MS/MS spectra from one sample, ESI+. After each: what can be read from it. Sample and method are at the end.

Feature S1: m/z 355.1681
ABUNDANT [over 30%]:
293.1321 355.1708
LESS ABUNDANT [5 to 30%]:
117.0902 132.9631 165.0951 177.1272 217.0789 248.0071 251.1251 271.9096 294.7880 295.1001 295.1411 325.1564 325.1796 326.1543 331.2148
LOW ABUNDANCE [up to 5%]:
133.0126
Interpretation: Best ion formula, uncertain: C12H24N6NaO5+. This ion alone may not settle the call. It comes off at 179 s.

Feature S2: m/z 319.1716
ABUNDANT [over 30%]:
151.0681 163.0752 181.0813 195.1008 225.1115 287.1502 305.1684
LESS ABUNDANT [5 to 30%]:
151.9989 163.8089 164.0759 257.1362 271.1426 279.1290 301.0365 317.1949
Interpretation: Best ion formula, uncertain: C11H23N6O5+. This ion alone may not settle the call. It comes off at 181 s.

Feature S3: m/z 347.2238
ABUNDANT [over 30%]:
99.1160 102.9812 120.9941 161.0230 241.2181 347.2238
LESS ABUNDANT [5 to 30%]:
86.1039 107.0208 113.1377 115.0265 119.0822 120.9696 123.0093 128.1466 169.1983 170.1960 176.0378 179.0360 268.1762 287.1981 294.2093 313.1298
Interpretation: Best ion formula, uncertain: C18H35O4S+. A better scan would help confirm this. Some main peaks are unassigned, so the spectrum may be mixed. It comes off at 390 s.

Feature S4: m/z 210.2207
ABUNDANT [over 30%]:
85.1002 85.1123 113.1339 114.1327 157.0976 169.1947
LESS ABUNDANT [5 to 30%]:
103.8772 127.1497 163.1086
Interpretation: Best ion formula, uncertain: C14H28N+. This ion alone may not settle the call. It comes off at 392 s.

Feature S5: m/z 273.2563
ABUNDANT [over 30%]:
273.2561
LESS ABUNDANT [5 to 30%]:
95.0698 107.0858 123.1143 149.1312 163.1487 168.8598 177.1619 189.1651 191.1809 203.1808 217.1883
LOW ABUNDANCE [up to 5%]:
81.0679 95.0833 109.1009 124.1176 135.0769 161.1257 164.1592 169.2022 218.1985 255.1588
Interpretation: The ion is C20H33+. A better scan would help confirm this. It comes off at 444 s.

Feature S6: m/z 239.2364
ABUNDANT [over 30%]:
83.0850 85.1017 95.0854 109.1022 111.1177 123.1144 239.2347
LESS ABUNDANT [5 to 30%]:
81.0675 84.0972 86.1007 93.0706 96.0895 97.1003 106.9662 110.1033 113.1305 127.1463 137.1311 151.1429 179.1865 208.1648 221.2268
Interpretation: Ranked ion formulas (unconfirmed): C16H31O+, score 0.94. If C16H31O+: fragments: 221.2268 C16H29+, 111.1177 C8H15+, 109.1022 C8H13+, 97.1003 C7H13+, 95.0854 C7H11+, 93.0706 C7H9+, 85.1017 C6H13+, 83.0850 C6H11+. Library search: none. It comes off at 455 s.

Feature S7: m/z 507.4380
ABUNDANT [over 30%]:
265.2132 [C15H30NaO2+] 266.2172
LESS ABUNDANT [5 to 30%]:
219.1080 223.0735 251.0817 258.1592 263.1987 265.2542 [C18H33O+] 306.2538 307.1824 335.1255 370.3884 375.3156 388.3250 407.3134 [C23H44NaO4+ loss of C7H16] 423.2742 449.3118 469.3296 483.2957 505.3194
LOW ABUNDANCE [up to 5%]:
181.0587 465.2930
Interpretation: Best ion formula, uncertain: C30H60NaO4+. This ion alone may not settle the call. It comes off at 473 s.

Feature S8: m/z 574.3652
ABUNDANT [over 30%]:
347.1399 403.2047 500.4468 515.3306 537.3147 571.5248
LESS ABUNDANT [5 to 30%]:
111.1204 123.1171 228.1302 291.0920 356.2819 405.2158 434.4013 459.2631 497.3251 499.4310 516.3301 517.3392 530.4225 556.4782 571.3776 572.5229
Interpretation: By mass alone: 123.1171 C9H15+. No confident formula. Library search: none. It comes off at 484 s.

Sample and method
Organism or sample type: Homo sapiens
MS platform: maXis
Sample: extract: methanol-water (4:1); method: C18 reverse phase, ESI positive, maXis; dentition stage: Mixed; clinical group: healthy, caries free; material: saliva
Data set: Children Saliva
